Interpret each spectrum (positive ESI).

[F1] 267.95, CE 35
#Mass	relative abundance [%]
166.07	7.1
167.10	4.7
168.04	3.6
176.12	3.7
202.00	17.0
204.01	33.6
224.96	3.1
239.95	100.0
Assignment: Likely inorganic or metal-containing ion. This scan alone may not settle the call. Elutes at 15 s.

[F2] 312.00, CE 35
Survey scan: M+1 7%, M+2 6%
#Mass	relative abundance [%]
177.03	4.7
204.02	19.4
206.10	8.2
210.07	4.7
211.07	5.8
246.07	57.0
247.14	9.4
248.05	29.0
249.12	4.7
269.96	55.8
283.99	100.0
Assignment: Likely inorganic or metal-containing ion. This scan alone may not settle the call. Elutes at 16 s.

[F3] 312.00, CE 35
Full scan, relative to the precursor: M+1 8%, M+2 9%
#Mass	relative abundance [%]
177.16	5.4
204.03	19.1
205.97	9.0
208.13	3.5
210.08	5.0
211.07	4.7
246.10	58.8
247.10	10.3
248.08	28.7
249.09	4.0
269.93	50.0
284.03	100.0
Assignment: Likely inorganic or metal-containing ion. This scan alone may not settle the call. Elutes at 64 s.

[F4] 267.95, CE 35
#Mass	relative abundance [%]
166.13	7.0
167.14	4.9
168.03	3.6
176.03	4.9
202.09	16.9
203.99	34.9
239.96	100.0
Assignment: Likely inorganic or metal-containing ion. This scan alone may not settle the call. Elutes at 65 s.

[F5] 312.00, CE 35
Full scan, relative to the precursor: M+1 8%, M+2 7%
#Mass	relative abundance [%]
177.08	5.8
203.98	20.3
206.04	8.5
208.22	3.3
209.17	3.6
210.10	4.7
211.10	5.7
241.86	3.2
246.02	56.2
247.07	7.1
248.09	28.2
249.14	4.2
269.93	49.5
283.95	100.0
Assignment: Likely inorganic or metal-containing ion. This scan alone may not settle the call. Elutes at 114 s.

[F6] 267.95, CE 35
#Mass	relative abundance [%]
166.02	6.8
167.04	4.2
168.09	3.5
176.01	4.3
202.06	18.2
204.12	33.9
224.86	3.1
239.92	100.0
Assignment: Likely inorganic or metal-containing ion. This scan alone may not settle the call. Elutes at 115 s.

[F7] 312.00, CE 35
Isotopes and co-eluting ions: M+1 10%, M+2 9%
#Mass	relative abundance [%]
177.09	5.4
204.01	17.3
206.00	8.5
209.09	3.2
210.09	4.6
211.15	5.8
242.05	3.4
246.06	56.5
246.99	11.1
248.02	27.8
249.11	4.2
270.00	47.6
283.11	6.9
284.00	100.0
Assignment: Likely inorganic or metal-containing ion. This scan alone may not settle the call. Elutes at 149 s.

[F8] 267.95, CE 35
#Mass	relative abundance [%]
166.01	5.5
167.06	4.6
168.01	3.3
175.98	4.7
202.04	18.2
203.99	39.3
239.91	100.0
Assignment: Likely inorganic or metal-containing ion. This scan alone may not settle the call. Elutes at 149 s.

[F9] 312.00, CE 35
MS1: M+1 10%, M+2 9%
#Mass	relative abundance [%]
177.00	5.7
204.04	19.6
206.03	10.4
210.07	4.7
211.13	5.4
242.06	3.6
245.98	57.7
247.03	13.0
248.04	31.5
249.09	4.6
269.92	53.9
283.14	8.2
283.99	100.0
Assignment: Likely inorganic or metal-containing ion. This scan alone may not settle the call. Elutes at 201 s.

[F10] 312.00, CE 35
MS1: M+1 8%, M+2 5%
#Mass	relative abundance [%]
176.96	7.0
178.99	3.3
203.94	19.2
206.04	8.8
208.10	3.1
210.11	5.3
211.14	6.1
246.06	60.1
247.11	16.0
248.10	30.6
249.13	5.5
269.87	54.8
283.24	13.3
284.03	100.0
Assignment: Likely inorganic or metal-containing ion. This scan alone may not settle the call. Elutes at 279 s.

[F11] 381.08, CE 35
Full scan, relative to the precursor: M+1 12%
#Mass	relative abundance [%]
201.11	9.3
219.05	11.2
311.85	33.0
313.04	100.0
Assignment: Likely inorganic or metal-containing ion. This scan alone may not settle the call. Elutes at 384 s.

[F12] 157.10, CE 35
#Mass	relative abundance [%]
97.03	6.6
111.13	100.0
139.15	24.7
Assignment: Ion formula probably C7H13N2O2+. This scan alone may not settle the call. Elutes at 390 s.

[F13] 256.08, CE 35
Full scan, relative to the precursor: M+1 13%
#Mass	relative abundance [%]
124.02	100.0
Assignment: Ion formula probably C11H14NO6+. This scan alone may not settle the call. Elutes at 414 s.

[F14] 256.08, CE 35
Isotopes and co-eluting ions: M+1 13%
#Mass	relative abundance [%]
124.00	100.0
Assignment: Ion formula probably C11H14NO6+. This scan alone may not settle the call. Elutes at 415 s.

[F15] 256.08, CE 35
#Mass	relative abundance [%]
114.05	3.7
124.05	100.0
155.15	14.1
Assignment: Ion formula probably C11H14NO6+. This scan alone may not settle the call. Elutes at 417 s.

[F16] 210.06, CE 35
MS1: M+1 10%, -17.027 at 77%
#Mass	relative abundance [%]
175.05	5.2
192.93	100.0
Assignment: Ion formula probably C6H12NO7+. Another ion of the same compound would help confirm this. Elutes at 485 s.

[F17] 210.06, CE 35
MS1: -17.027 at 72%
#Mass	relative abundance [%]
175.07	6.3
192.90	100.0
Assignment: Ion formula probably C6H12NO7+. Another ion of the same compound would help confirm this. Elutes at 492 s.

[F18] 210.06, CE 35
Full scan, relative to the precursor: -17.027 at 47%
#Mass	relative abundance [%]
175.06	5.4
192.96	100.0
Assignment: Ion formula probably C6H12NO7+. Another ion of the same compound would help confirm this. Elutes at 494 s.

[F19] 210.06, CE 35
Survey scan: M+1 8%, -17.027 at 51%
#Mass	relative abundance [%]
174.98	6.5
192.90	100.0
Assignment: Ion formula probably C6H12NO7+. Another ion of the same compound would help confirm this. Elutes at 497 s.

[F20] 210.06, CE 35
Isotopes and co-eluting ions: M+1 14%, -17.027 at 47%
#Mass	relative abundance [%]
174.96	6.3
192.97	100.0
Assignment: Ion formula probably C6H12NO7+. Another ion of the same compound would help confirm this. Elutes at 504 s.

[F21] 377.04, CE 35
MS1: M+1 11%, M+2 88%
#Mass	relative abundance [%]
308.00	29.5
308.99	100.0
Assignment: Likely inorganic or metal-containing ion. This scan alone may not settle the call. Elutes at 518 s.

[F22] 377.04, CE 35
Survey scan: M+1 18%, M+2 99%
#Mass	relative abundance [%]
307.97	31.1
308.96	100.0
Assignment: Likely inorganic or metal-containing ion. This scan alone may not settle the call. Elutes at 520 s.

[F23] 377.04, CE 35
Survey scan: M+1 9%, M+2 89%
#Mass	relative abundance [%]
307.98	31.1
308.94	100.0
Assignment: Likely inorganic or metal-containing ion. This scan alone may not settle the call. Elutes at 521 s.

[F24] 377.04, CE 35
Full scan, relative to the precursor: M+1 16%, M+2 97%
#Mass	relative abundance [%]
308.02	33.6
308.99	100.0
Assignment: Likely inorganic or metal-containing ion. This scan alone may not settle the call. Elutes at 523 s.

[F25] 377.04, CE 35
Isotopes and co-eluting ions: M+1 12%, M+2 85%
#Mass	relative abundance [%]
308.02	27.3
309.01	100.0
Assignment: Likely inorganic or metal-containing ion. This scan alone may not settle the call. Elutes at 525 s.

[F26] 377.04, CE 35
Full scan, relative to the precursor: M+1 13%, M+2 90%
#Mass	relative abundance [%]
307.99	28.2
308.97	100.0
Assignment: Likely inorganic or metal-containing ion. This scan alone may not settle the call. Elutes at 529 s.

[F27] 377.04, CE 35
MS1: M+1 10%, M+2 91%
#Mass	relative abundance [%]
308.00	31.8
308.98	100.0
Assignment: Likely inorganic or metal-containing ion. This scan alone may not settle the call. Elutes at 530 s.

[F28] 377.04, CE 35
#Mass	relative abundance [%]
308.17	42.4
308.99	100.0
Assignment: Likely inorganic or metal-containing ion. This scan alone may not settle the call. Elutes at 532 s.

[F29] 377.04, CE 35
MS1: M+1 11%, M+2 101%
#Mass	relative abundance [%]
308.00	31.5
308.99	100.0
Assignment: Likely inorganic or metal-containing ion. This scan alone may not settle the call. Elutes at 535 s.

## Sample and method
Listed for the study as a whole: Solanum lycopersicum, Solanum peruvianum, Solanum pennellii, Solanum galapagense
Acquired on: LTQ-FT (Thermo Fisher Scientific)
Run details: organism: Solanum lycopersicum; tissue: fruit; cultivar: Furikoma
Title: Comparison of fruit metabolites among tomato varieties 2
